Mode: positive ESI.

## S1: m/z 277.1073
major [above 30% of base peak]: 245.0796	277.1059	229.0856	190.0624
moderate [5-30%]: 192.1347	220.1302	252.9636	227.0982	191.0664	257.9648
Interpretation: Best ion formula, uncertain: C15H17O5+. RT = 271 s.
Peak formulas, by exact mass: 277.1059: C15H17O5+ (precursor) | 245.0796: C14H13O4+ loss of CH4O | 229.0856: C14H13O3+ loss of CH4O2 | 190.0624: C11H10O3+•

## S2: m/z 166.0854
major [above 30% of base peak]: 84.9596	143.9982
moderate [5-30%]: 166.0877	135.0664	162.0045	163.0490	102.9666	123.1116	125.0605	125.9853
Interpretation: Best ion formula, uncertain: C9H12NO2+. Possibly formed in the source. Much of the strong signal is not assigned to this ion. RT = 300 s

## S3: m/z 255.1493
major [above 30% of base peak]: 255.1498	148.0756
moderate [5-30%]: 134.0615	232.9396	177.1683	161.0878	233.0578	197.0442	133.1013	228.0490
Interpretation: Best ion formula, uncertain: C16H19N2O+. RT = 308 s

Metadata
Organism or sample type: Citrus sinensis
Mass spectrometer: maXis 4G
Preparation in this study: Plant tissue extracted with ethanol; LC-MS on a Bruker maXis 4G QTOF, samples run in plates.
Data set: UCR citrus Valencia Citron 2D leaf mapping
